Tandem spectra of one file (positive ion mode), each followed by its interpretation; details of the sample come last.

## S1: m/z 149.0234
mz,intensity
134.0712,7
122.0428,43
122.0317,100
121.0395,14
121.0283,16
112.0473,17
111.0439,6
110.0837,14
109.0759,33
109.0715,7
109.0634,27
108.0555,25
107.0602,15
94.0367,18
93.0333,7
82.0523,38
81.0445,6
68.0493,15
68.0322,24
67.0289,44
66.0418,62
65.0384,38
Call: Ion formula probably C8H5O3+. May be an in-source fragment. Some main peaks are unassigned, so the spectrum may be mixed. Retention time: 12.4 min.

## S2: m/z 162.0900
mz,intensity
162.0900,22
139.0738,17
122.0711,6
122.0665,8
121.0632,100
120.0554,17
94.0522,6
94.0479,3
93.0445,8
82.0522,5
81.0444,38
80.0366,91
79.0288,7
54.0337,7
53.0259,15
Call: Small ions: 122.0711 C6H8N3+, 120.0554 C6H6N3+, 93.0445 C5H5N2+, 54.0337 C3H4N+. Retention time: 12.4 min.

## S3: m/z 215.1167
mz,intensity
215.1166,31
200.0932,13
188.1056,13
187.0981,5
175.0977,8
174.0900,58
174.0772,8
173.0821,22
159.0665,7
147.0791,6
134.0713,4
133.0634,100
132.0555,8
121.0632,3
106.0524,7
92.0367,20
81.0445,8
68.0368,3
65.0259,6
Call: Neutral losses: HCN to 188.1056. Small ions: 174.0772 C8H8N5+, 173.0821 C9H9N4+, 159.0665 C8H7N4+, 81.0445 C4H5N2+. Retention time: 12.4 min.

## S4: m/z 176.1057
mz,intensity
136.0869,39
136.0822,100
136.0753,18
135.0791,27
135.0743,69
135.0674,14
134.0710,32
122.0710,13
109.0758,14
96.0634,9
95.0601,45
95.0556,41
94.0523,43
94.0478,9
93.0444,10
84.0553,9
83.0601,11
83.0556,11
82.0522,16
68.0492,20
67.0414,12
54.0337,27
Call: Small ions: 136.0869 C7H10N3+, 134.0710 C7H8N3+, 122.0710 C6H8N3+, 109.0758 C6H9N2+, 68.0492 C4H6N+, 54.0337 C3H4N+. Retention time: 12.5 min.

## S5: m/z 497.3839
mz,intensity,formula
240.2399,8,
204.1309,32,
203.1275,57,C10H19O4+
157.1221,9,C9H17O2+
154.0941,7,
153.0908,17,C9H13O2+
136.0836,8,
135.0802,19,C9H11O+
126.0993,34,
125.0959,100,C8H13O+
123.1166,8,C9H15+
109.1010,17,C8H13+
107.0853,21,C8H11+
98.1042,20,
97.1009,64,C7H13+
96.0886,7,
95.0853,26,C7H11+
85.1009,21,C6H13+
83.0852,27,C6H11+
81.0696,18,C6H9+
71.0853,27,C5H11+
69.0697,9,C5H9+
Call: Ion formula probably C29H53O6+. Retention time: 12.5 min.

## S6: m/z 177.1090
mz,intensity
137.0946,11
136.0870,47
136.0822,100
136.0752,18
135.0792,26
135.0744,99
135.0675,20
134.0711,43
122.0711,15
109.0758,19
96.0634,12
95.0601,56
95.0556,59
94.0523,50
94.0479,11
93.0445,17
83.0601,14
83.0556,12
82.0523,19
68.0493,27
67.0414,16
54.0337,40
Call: Small ions: 109.0758 C6H9N2+, 95.0601 C5H7N2+, 83.0601 C4H7N2+, 68.0493 C4H6N+. Retention time: 12.7 min.

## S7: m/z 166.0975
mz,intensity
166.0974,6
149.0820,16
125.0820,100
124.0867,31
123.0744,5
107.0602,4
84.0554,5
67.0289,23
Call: Ion formula probably C8H12N3O+. The call may need more than this one scan. Some main peaks are unassigned, so the spectrum may be mixed. Retention time: 12.7 min.

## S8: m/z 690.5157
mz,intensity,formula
500.4670,32,C30H62NO4+
482.4564,100,C30H60NO3+
464.4460,8,C30H58NO2+
284.2947,21,C18H38NO+
266.2841,17,C18H36N+
216.1957,11,C12H26NO2+
Call: Likely the lipid HexCer 31:1;O4 (C37H71NO10, [M+H]+). Retention time: 12.7 min.

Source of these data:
Instrument: Orbitrap Fusion Lumos
Material: algal extract
Method: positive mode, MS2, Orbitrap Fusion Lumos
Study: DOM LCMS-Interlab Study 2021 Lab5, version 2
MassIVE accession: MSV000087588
